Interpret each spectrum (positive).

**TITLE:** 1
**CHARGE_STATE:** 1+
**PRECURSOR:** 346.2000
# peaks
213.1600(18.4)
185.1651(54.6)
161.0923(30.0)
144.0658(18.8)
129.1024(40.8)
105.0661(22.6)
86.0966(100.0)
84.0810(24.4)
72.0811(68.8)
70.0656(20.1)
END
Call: Small ions: 144.0658 C6H10NO3+, 129.1024 C6H13N2O+, 105.0661 C3H9N2O2+, 86.0966 C5H12N+, 84.0810 C5H10N+, 72.0811 C4H10N+, 70.0656 C4H8N+. No formula scored well. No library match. RT 0.6 min.

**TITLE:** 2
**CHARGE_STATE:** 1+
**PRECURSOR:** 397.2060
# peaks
397.2071(100.0) (C16H30N4NaO6+ precursor)
136.0763(27.8) (C8H10NO+)
129.1022(39.0) (C6H13N2O+)
120.0809(30.8) (C8H10N+)
110.0713(39.6) (C5H8N3+)
86.0964(37.8) (C5H12N+)
84.0809(29.5) (C5H10N+)
84.0447(28.8) (C4H6NO+)
72.0813(26.9) (C4H10N+)
70.0655(75.3) (C4H8N+)
END
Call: Best ion formula, uncertain: C16H30N4NaO6+. (p = 0.62). RT 0.6 min.

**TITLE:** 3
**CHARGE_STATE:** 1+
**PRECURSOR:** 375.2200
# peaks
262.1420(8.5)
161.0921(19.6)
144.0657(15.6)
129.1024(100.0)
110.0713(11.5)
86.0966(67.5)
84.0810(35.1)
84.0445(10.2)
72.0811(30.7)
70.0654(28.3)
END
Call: Small ions: 161.0921 C6H13N2O3+, 144.0657 C6H10NO3+, 129.1024 C6H13N2O+, 110.0713 C5H8N3+, 86.0966 C5H12N+, 84.0810 C5H10N+, 84.0445 C4H6NO+, 72.0811 C4H10N+, 70.0654 C4H8N+. No formula scored well. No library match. RT 0.6 min.

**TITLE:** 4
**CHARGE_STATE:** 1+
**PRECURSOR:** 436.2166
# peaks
436.2170(100.0) (C18H31N5NaO6+ precursor)
320.1216(16.2) (C13H19N3NaO5+)
165.0273(13.3) (C5H6N2NaO3+)
129.1024(20.1) (C6H13N2O+)
120.0809(11.5) (C8H10N+)
86.0966(16.9) (C5H12N+)
84.0809(18.0) (C5H10N+)
84.0445(11.7) (C4H6NO+)
72.0811(13.3) (C4H10N+)
70.0654(26.0) (C4H8N+)
END
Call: C18H31N5NaO6+; most likely C18H31N5O6 as [M+Na]+. No structure assigned. A better scan would help confirm this. (p = 0.91). RT 0.6 min.
Candidates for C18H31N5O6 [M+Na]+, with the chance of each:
CC(C)CC(N)C(=O)NC(CC(N)=O)C(=O)N1CCCC1C(=O)NC(C)C(=O)O (in silico) (14%)
CCC(C)C(N)C(=O)NC(CC(N)=O)C(=O)N1CCCC1C(=O)NC(C)C(=O)O (in silico) (6%)
not listed (80%)

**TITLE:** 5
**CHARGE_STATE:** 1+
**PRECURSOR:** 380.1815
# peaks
283.1288(9.4) (C13H19N2O5+ (C5H7NO lost))
199.1080(23.3) (C9H15N2O3+)
171.1133(32.6) (C8H15N2O2+)
129.1023(20.4) (C6H13N2O+)
120.0812(14.5) (C8H10N+)
86.0966(23.0) (C5H12N+)
84.0808(14.4) (C5H10N+)
74.0603(9.9) (C3H8NO+)
72.0811(16.8) (C4H10N+)
70.0655(100.0) (C4H8N+)
END
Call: Likely Pro-Thr-Tyr, CC(O)C(NC(=O)C1CCCN1)C(=O)NC(Cc1ccc(O)cc1)C(=O)O or a close isomer (C18H25N3O6, [M+H]+). Likely class: Polypeptides. (p = 0.77). RT 0.6 min.
Candidates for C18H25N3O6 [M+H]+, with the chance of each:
Pro-Thr-Tyr, CC(O)C(NC(=O)C1CCCN1)C(=O)NC(Cc1ccc(O)cc1)C(=O)O (77%)
Pro-Tyr-Thr, CC(O)C(NC(=O)C(Cc1ccc(O)cc1)NC(=O)C1CCCN1)C(=O)O (3%)
not listed (20%)

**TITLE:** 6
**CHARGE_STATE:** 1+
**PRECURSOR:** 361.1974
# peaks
361.1991(77.6) (C17H25N6O3+ precursor)
185.1650(56.9) (C10H21N2O+)
175.1191(46.8) (C6H15N4O2+)
148.0607(19.6)
129.1023(31.8) (C6H13N2O+)
86.0966(100.0) (C5H12N+)
84.0809(22.1) (C5H10N+)
72.0811(59.7) (C4H10N+)
70.0655(63.9) (C4H8N+)
60.0561(18.8)
END
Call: Best ion formula, uncertain: C17H25N6O3+. (p = 0.69). RT 0.6 min.
Candidates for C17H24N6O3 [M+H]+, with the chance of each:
N=C(N)NCCCC(N)C(=O)NC(Cc1c[nH]c2ccccc12)C(=O)O (39%)
tryptophylarginine, NC(N)=NCCCC(NC(=O)C(N)Cc1c[nH]c2ccccc12)C(=O)O (3%)
not listed (58%)

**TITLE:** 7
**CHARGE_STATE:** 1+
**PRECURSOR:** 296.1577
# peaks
296.1579(100.0) (C12H23N3NaO4+ precursor)
136.0758(2.8) (C8H10NO+)
129.1024(13.8) (C6H13N2O+)
120.0809(28.5) (C8H10N+)
104.1070(5.8) (C5H14NO+)
86.0965(14.9) (C5H12N+)
84.0810(15.4) (C5H10N+)
84.0446(2.7) (C4H6NO+)
72.0810(11.4) (C4H10N+)
70.0655(13.6) (C4H8N+)
END
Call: C12H23N3NaO4+; most likely C12H23N3O4 as [M+Na]+. No structure assigned. This ion alone may not settle the call. (p = 0.88). RT 0.7 min.

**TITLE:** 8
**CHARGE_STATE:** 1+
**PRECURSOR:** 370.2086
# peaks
370.2094(44.0) (C16H28N5O5+ precursor)
239.1142(38.8) (C10H15N4O3+)
129.1019(48.2) (C6H13N2O+)
128.0821(55.8) (C5H10N3O+)
86.0967(63.6) (C5H12N+)
84.0811(56.6) (C5H10N+)
84.0445(46.3) (C4H6NO+)
83.0606(59.2) (C4H7N2+)
72.0811(52.5) (C4H10N+)
70.0654(100.0) (C4H8N+)
END
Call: Best ion formula, uncertain: C16H28N5O5+. (p = 0.89). RT 0.7 min.

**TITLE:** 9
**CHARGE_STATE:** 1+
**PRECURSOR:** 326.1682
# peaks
326.1688(100.0) (C13H25N3NaO5+ precursor)
282.1428(17.8) (C11H21N3NaO4+ (C2H4O lost))
213.1236(27.6) (C10H17N2O3+)
129.1024(17.7) (C6H13N2O+)
120.0810(20.7) (C8H10N+)
86.0967(46.1) (C5H12N+)
84.0808(20.8) (C5H10N+)
84.0447(11.8) (C4H6NO+)
72.0810(14.5) (C4H10N+)
70.0655(48.7) (C4H8N+)
END
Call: C13H25N3NaO5+; most likely C13H25N3O5 as [M+Na]+. No structure assigned. (p = 0.71). RT 0.7 min.

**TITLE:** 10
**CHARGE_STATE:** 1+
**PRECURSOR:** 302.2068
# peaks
213.1603(18.1) (C11H21N2O2+ (C3H7NO2 lost))
189.1232(8.1) (C8H17N2O3+)
185.1651(48.3) (C10H21N2O+)
144.0810(14.0) (C10H10N+)
130.0655(7.4) (C9H8N+)
129.1021(7.6) (C6H13N2O+)
86.0966(100.0) (C5H12N+)
84.0809(9.3) (C5H10N+)
72.0811(40.8) (C4H10N+)
70.0655(14.8) (C4H8N+)
END
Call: Tentatively Ile-Val-Ala, CCC(C)C(N)C(=O)NC(C(=O)NC(C)C(=O)O)C(C)C or a related isomer (C14H27N3O4, [M+H]+). (p = 0.51). RT 0.7 min.
Candidates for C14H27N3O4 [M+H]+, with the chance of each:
Ile-Val-Ala, CCC(C)C(N)C(=O)NC(C(=O)NC(C)C(=O)O)C(C)C (24%)
Val-Ile-Ala, CCC(C)C(NC(=O)C(N)C(C)C)C(=O)NC(C)C(=O)O (4%)
Leu-Val-Ala, CC(C)CC(N)C(=O)NC(C(=O)NC(C)C(=O)O)C(C)C (3%)
not listed (69%)

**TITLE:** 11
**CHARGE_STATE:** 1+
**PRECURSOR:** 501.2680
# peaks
274.1396(19.3) (C11H20N3O5+)
187.1080(100.0) (C8H15N2O3+)
185.0926(21.6) (C8H13N2O3+)
167.0812(8.1) (C8H11N2O2+)
157.0980(18.0) (C7H13N2O2+)
129.1020(21.5) (C6H13N2O+)
86.0964(38.5) (C5H12N+)
84.0811(12.2) (C5H10N+)
72.0809(9.0) (C4H10N+)
70.0655(86.7) (C4H8N+)
END
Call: Best ion formula, uncertain: C21H37N6O8+. Likely class: Polypeptides. (p = 0.62). RT 0.7 min.

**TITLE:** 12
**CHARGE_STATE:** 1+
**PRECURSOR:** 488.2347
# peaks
260.0939(5.2) (C15H10N5+)
215.1396(100.0) (C10H19N2O3+)
185.0927(9.2) (C8H13N2O3+)
157.0981(6.9) (C7H13N2O2+)
129.1023(23.4) (C6H13N2O+)
86.0967(41.9) (C5H12N+)
84.0810(7.4) (C5H10N+)
72.0812(10.9) (C4H10N+)
70.0655(86.9) (C4H8N+)
60.0449(7.5) (C2H6NO+)
END
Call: C20H34N5O9+; most likely C20H33N5O9 as [M+H]+. No structure assigned. (p = 0.77). RT 0.7 min.

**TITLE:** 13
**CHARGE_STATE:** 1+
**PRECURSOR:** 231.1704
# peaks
231.1705(5.3) (C11H23N2O3+ precursor)
185.1649(3.7)
173.0811(4.2)
132.1020(6.0) (C6H14NO2+ (C5H9NO lost))
86.0965(100.0) (C5H12N+)
85.0286(30.8) (C4H5O2+)
72.0811(80.9) (C4H10N+)
70.0655(3.7)
60.0812(3.4)
55.0548(3.7)
END
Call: Tentatively ValylIsoleucine, CCC(C)C(NC(=O)C(N)C(C)C)C(=O)O or a related isomer (C11H22N2O3, [M+H]+). Likely class: Carboxylic acids and derivatives. (p = 0.54). RT 0.7 min.

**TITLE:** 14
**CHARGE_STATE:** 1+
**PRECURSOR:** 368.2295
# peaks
237.1350(34.1) (C11H17N4O2+)
209.1392(49.6) (C10H17N4O+)
156.0769(58.1) (C6H10N3O2+)
129.1020(44.9) (C6H13N2O+)
120.0810(12.0) (C8H10N+)
110.0714(100.0) (C5H8N3+)
86.0965(36.8) (C5H12N+)
84.0808(28.3) (C5H10N+)
72.0811(42.0) (C4H10N+)
70.0655(37.0) (C4H8N+)
END
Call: Tentatively CC(C)CC(N)C(=O)NC(Cc1cnc[nH]1)C(=O)NC(C(=O)O)C(C)C or a related isomer (C17H29N5O4, [M+H]+). (p = 0.51). RT 0.7 min.

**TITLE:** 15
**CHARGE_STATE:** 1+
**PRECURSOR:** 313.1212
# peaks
265.1172(5.6)
182.0812(12.9) (C9H12NO3+)
165.0546(6.9) (C9H9O3+)
150.0583(7.2) (C5H12NO2S+)
136.0759(94.2) (C8H10NO+)
119.0496(5.6) (C8H7O+)
104.0529(100.0) (C4H10NS+)
86.0965(6.1) (C5H12N+)
61.0111(11.8) (C2H5S+)
56.0500(48.0) (C3H6N+)
END
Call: Likely Methionyl-tyrosine, CSCCC(N)C(=O)NC(Cc1ccc(O)cc1)C(=O)O or a close isomer (C14H20N2O4S, [M+H]+). Likely class: Carboxylic acids and derivatives. (p = 0.75). RT 0.7 min.
Candidates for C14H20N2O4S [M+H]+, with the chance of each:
Methionyl-tyrosine, CSCCC(N)C(=O)NC(Cc1ccc(O)cc1)C(=O)O (75%)
Tyr-Met, CSCCC(NC(=O)C(N)Cc1ccc(O)cc1)C(=O)O (3%)
not listed (22%)

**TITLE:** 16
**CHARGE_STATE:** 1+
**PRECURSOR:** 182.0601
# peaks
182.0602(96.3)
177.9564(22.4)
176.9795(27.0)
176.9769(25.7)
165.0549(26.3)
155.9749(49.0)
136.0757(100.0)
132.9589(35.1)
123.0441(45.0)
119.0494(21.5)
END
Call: Best ion formula, uncertain: C12H8NO+. This ion alone may not settle the call. Some main peaks are unassigned, so the spectrum may be mixed. RT 0.7 min.

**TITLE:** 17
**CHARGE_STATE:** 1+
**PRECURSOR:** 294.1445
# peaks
277.1163(32.3)
276.1343(98.4) (C14H18N3O3+ (H2O lost))
231.1130(52.6) (C13H15N2O2+ (CH5NO2 lost))
230.1293(13.8) (C13H16N3O+ (CH2O2 + H2O lost))
186.0914(9.7) (C12H12NO+)
166.0864(79.2) (C9H12NO2+)
120.0809(100.0) (C8H10N+)
101.0711(13.7) (C4H9N2O+)
84.0446(54.2) (C4H6NO+)
83.0606(65.4) (C4H7N2+)
END
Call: Tentatively Gln-Phe, NC(=O)CCC(N)C(=O)NC(Cc1ccccc1)C(=O)O or a related isomer (C14H19N3O4, [M+H]+). (p = 0.69). RT 0.7 min.
Candidates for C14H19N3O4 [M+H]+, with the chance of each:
Gln-Phe, NC(=O)CCC(N)C(=O)NC(Cc1ccccc1)C(=O)O (69%)
not listed (31%)

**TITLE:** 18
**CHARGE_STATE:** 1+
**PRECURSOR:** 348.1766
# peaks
217.0825(55.0) (C8H13N2O5+)
189.0872(100.0) (C7H13N2O4+)
171.0765(31.3) (C7H11N2O3+)
154.0501(34.3) (C7H8NO3+)
136.0619(59.2)
132.1018(18.7) (C6H14NO2+)
126.0550(40.9) (C6H8NO2+)
86.0965(46.7) (C5H12N+)
70.0655(23.6) (C4H8N+)
60.0449(30.0) (C2H6NO+)
END
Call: Tentatively Ser-Glu-Ile, CCC(C)C(NC(=O)C(CCC(=O)O)NC(=O)C(N)CO)C(=O)O or a related isomer (C14H25N3O7, [M+H]+). (p = 0.51). RT 0.8 min.
Candidates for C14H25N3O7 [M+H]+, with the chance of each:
Ser-Glu-Ile, CCC(C)C(NC(=O)C(CCC(=O)O)NC(=O)C(N)CO)C(=O)O (12%)
Ser-Glu-Leu, CC(C)CC(NC(=O)C(CCC(=O)O)NC(=O)C(N)CO)C(=O)O (12%)
not listed (76%)

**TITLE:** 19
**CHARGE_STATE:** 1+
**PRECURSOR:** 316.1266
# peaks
316.1273(100.0) (C14H19N3NaO4+ precursor)
169.0588(53.0) (C5H10N2NaO3+)
152.0319(23.8) (C5H7NNaO3+)
151.0482(38.7) (C5H8N2NaO2+)
129.1024(25.5) (C6H13N2O+)
106.0488(16.1)
86.0967(29.1) (C5H12N+)
84.0810(25.8) (C5H10N+)
72.0811(18.0) (C4H10N+)
70.0655(19.9) (C4H8N+)
END
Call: Likely Phe-Gln, NC(=O)CCC(NC(=O)C(N)Cc1ccccc1)C(=O)O or a close isomer (C14H19N3O4, [M+Na]+). (p = 0.89). RT 0.8 min.
Candidates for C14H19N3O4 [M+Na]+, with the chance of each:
Phe-Gln, NC(=O)CCC(NC(=O)C(N)Cc1ccccc1)C(=O)O (89%)
not listed (11%)

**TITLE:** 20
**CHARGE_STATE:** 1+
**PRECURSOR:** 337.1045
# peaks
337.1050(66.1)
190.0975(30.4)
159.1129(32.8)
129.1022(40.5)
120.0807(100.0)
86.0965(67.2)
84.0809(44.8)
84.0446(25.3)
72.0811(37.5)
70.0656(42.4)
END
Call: Small ions: 120.0807 C8H10N+, 86.0965 C5H12N+, 84.0809 C5H10N+, 84.0446 C4H6NO+, 72.0811 C4H10N+, 70.0656 C4H8N+. No formula scored well. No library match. RT 0.8 min.

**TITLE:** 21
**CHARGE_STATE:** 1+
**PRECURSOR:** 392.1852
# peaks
279.1018(15.2) (C10H19N2O5S+)
217.1376(39.9) (C10H21N2OS+)
169.1339(66.0) (C9H17N2O+)
147.0764(32.5) (C5H11N2O3+)
129.1022(35.1) (C6H13N2O+)
104.0530(40.6) (C4H10NS+)
86.0966(100.0) (C5H12N+)
84.0811(27.1) (C5H10N+)
72.0810(15.8) (C4H10N+)
70.0655(29.8) (C4H8N+)
END
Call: Tentatively Leu-Met-Glu, CSCCC(NC(=O)C(N)CC(C)C)C(=O)NC(CCC(=O)O)C(=O)O or a related isomer (C16H29N3O6S, [M+H]+). (p = 0.51). RT 0.8 min.
Candidates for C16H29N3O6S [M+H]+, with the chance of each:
Leu-Met-Glu, CSCCC(NC(=O)C(N)CC(C)C)C(=O)NC(CCC(=O)O)C(=O)O (13%)
not listed (87%)

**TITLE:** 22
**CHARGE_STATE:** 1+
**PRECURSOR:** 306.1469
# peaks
207.0799(9.0)
159.0909(8.2) (C10H11N2+)
150.0588(20.1)
129.1027(29.1) (C6H13N2O+)
120.0806(7.8) (C8H10N+)
104.0533(7.1)
86.0966(37.8) (C5H12N+)
84.0809(22.2) (C5H10N+)
72.0811(100.0) (C4H10N+)
70.0654(33.9) (C4H8N+)
END
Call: Best ion formula, uncertain: C15H20N3O4+. (p = 0.64). RT 0.8 min.

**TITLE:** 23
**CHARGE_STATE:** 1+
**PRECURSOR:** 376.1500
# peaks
376.1491(100.0) (C18H22N3O6+ precursor)
217.0826(11.7) (C8H13N2O5+)
132.1020(11.9) (C6H14NO2+)
129.1026(35.4) (C6H13N2O+)
102.0550(12.5) (C4H8NO2+)
86.0966(69.3) (C5H12N+)
84.0809(20.2) (C5H10N+)
84.0447(25.9) (C4H6NO+)
72.0810(19.3) (C4H10N+)
70.0654(33.0) (C4H8N+)
END
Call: Best ion formula, uncertain: C18H22N3O6+. This ion alone may not settle the call. (p = 0.62). RT 0.9 min.

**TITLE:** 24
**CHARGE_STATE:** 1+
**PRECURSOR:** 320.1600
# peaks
171.1132(27.7) (C8H15N2O2+)
161.0924(23.3) (C6H13N2O3+)
150.0583(51.2)
143.1182(44.6) (C7H15N2O+)
120.0813(37.0) (C8H10N+)
86.0967(49.2) (C5H12N+)
84.0809(23.6) (C5H10N+)
84.0447(22.1) (C4H6NO+)
72.0811(100.0) (C4H10N+)
70.0655(29.6) (C4H8N+)
END
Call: Best ion formula, uncertain: C16H22N3O4+. A better scan would help confirm this. (p = 0.70). RT 0.9 min.

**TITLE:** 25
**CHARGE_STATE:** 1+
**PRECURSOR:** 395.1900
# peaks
165.1026(21.6) (C9H13N2O+)
162.0769(11.5) (C6H12NO4+)
136.0759(19.6) (C8H10NO+)
129.1024(49.0) (C6H13N2O+)
120.0808(81.2) (C8H10N+)
86.0967(36.2) (C5H12N+)
84.0809(30.5) (C5H10N+)
84.0445(20.8) (C4H6NO+)
72.0811(100.0) (C4H10N+)
70.0654(26.4) (C4H8N+)
END
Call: Best ion formula, uncertain: C16H28N4NaO6+. This ion alone may not settle the call. (p = 0.89). RT 0.9 min.

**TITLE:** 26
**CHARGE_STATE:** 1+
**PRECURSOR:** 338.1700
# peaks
182.0815(28.2) (C9H12NO3+)
165.0549(8.7) (C9H9O3+)
136.0762(23.2) (C8H10NO+)
129.1022(54.3) (C6H13N2O+)
120.0810(43.9) (C8H10N+)
110.0714(8.7) (C5H8N3+)
86.0966(84.0) (C5H12N+)
84.0809(31.0) (C5H10N+)
72.0811(100.0) (C4H10N+)
70.0655(44.1) (C4H8N+)
END
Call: Tentatively Val-Gly-Tyr, CC(C)C(N)C(=O)NCC(=O)NC(Cc1ccc(O)cc1)C(=O)O or a related isomer (C16H23N3O5, [M+H]+). (p = 0.52). RT 0.9 min.
Candidates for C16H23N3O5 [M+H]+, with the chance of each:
Val-Gly-Tyr, CC(C)C(N)C(=O)NCC(=O)NC(Cc1ccc(O)cc1)C(=O)O (34%)
Gly-Val-Tyr, CC(C)C(NC(=O)CN)C(=O)NC(Cc1ccc(O)cc1)C(=O)O (8%)
not listed (58%)

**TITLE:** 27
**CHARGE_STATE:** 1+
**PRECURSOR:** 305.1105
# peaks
305.1106(100.0) (C13H18N2NaO5+ precursor)
275.1000(9.2) (C12H16N2NaO4+ (CH2O lost))
145.0973(21.4) (C6H13N2O2+)
129.1022(11.1) (C6H13N2O+)
100.0756(9.3) (C5H10NO+)
86.0966(15.3) (C5H12N+)
84.0810(14.1) (C5H10N+)
74.0603(8.7) (C3H8NO+)
72.0811(21.5) (C4H10N+)
70.0655(23.1) (C4H8N+)
END
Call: C13H18N2NaO5+; most likely C13H18N2O5 as [M+Na]+. No structure assigned. Likely class: Carboxylic acids and derivatives. (p = 0.88). RT 1.0 min.

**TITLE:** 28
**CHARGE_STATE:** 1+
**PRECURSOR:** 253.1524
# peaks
253.1523(100.0) (C11H22N2NaO3+ precursor)
196.0970(23.9)
193.0976(19.4)
179.0704(18.5)
166.0866(29.7) (C9H12NO2+ (C2H10NNaO lost))
154.0841(18.3) (C6H13NNaO2+ (C5H9NO lost))
140.0687(14.8) (C5H11NNaO2+)
136.0759(46.1) (C8H10NO+)
120.0808(31.5) (C8H10N+)
60.0449(22.3) (C2H6NO+)
END
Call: C11H22N2NaO3+; most likely C11H22N2O3 as [M+Na]+. No structure assigned. Likely class: Carboxylic acids and derivatives. A better scan would help confirm this. (p = 0.76). RT 1.0 min.

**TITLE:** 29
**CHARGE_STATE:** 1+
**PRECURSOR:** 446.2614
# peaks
203.1028(9.3) (C8H15N2O4+)
136.0753(9.6) (C8H10NO+)
132.1022(13.6) (C6H14NO2+)
129.1024(30.5) (C6H13N2O+)
129.0669(10.6) (C5H9N2O2+)
101.0712(13.9) (C4H9N2O+)
86.0966(100.0) (C5H12N+)
84.0445(8.9) (C4H6NO+)
72.0810(23.6) (C4H10N+)
70.0655(30.4) (C4H8N+)
END
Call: C19H36N5O7+; most likely C19H35N5O7 as [M+H]+. No structure assigned. A better scan would help confirm this. (p = 0.89). RT 1.0 min.
Candidates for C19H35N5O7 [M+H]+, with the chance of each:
CC(C)CC(NC(=O)C(CO)NC(=O)C(CCC(N)=O)NC(=O)C(N)C(C)C)C(=O)O (in silico) (8%)
CCC(C)C(NC(=O)C(CO)NC(=O)C(CCC(N)=O)NC(=O)C(N)C(C)C)C(=O)O (in silico) (4%)
not listed (88%)

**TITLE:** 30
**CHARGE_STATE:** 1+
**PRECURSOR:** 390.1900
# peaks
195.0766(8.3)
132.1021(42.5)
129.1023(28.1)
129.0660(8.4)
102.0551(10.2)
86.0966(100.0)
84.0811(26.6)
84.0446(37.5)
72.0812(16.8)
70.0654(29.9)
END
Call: Small ions: 132.1021 C6H14NO2+, 129.1023 C6H13N2O+, 129.0660 C5H9N2O2+, 102.0551 C4H8NO2+, 86.0966 C5H12N+, 84.0811 C5H10N+, 84.0446 C4H6NO+, 72.0812 C4H10N+, 70.0654 C4H8N+. No formula scored well. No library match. RT 1.0 min.

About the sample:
Source: Mus musculus
MS platform: Q Exactive
Preparation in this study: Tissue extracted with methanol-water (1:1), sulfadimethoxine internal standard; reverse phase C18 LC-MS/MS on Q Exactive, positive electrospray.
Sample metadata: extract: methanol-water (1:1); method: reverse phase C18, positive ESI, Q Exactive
Dataset: ABX 3D Mouse Plates 1-16
MassIVE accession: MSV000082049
